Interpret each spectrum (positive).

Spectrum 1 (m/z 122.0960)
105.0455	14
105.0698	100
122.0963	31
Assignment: Ion formula C8H12N+; adduct and structure open. Class: Benzene and substituted derivatives. Estimated probability 1.00. tR 4.9 min.
Fragment ions: 122.0963 C8H12N+ precursor | 105.0698 C8H9+ (NH3 lost)

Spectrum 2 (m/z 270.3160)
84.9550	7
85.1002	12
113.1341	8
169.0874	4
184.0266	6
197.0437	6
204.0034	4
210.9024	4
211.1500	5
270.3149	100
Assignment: Ion formula C18H40N+; adduct and structure open. tR 5.2 min.

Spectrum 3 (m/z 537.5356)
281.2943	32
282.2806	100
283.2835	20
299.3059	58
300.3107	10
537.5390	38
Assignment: Ion formula C34H69N2O2+; adduct and structure open. A better scan would help confirm this. tR 7.4 min.

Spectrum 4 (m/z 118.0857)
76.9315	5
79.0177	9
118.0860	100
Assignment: Ion formula C5H12NO2+; adduct and structure open. A better scan would help confirm this. tR 5.7 min.

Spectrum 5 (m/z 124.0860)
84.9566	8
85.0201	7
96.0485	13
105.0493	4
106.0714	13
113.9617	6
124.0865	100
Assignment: Best ion formula, uncertain: C6H10N3+. A better scan would help confirm this. tR 5.8 min.

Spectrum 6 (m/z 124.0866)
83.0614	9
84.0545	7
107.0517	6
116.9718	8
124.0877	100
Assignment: Ion formula C6H10N3+; adduct and structure open. A better scan would help confirm this. tR 7.0 min.

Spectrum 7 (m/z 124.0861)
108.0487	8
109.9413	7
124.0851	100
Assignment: Best ion formula, uncertain: C6H10N3+. A better scan would help confirm this. tR 6.5 min.

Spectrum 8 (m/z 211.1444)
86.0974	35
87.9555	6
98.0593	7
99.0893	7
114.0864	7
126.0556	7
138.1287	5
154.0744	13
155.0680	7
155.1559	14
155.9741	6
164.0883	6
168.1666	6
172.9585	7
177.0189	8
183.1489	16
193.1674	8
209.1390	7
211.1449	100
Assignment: [M+H]+ of C11H18N2O2; a weak lead is Cyclo(proline-leucine), CC(C)CC1NC(=O)C2CCCN2C1=O or something close to it. tR 5.1 min.

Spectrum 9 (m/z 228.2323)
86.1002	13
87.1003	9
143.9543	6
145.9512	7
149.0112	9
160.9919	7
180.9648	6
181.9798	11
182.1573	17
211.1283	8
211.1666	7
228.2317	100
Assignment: Best ion formula, uncertain: C14H30NO+. A better scan would help confirm this. tR 6.2 min.

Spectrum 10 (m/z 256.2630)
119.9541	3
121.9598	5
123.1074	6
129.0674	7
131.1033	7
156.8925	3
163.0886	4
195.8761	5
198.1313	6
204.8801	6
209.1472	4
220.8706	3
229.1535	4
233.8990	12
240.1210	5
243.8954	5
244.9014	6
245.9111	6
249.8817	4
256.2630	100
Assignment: Ion formula C16H34NO+; adduct and structure open. A better scan would help confirm this. tR 7.0 min.

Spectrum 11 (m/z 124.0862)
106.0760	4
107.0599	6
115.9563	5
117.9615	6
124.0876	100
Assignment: Ion C6H10N3+, likely [M+H]+ of C6H9N3; structure open. tR 7.5 min.

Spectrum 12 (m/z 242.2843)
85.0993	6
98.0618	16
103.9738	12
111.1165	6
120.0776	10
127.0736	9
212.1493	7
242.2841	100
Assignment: Ion formula C16H36N+; adduct and structure open. tR 4.6 min.

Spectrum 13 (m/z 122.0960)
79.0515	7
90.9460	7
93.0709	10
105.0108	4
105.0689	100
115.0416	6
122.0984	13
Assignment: Ion formula C8H12N+; adduct and structure open. A better scan would help confirm this. Estimated probability 0.92. tR 4.8 min.
Fragment ions: 105.0689 C8H9+ (NH3 lost)

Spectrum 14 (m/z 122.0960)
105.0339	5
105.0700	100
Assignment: Ion formula C8H12N+; adduct and structure open. Class: Benzene and substituted derivatives. Estimated probability 1.00. tR 4.9 min.
Fragment ions: 105.0700 C8H9+ (NH3 lost)

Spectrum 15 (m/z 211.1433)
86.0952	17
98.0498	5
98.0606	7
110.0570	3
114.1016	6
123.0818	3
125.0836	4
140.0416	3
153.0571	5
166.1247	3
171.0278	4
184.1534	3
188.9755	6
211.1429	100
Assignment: Ion formula C11H19N2O2+; adduct and structure open. A better scan would help confirm this. tR 6.6 min.

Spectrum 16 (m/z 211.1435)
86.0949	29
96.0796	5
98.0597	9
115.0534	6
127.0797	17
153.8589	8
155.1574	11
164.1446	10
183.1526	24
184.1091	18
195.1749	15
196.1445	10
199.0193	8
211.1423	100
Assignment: Ion C11H19N2O2+, likely [M+H]+ of C11H18N2O2; structure open. tR 7.7 min.

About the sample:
Study organism: Homo sapiens
Instrument: maXis
Study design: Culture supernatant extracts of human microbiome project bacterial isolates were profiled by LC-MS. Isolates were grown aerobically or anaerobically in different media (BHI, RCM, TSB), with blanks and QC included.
Strain: Escherichia coli MS 69-1
Extract: SPE, 100% methanol elution
Material: culture supernatant
Setting: aerobic
Method: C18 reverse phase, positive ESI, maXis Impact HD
Medium: brain heart infusion broth
Dataset: HMP cultures full set
Accession: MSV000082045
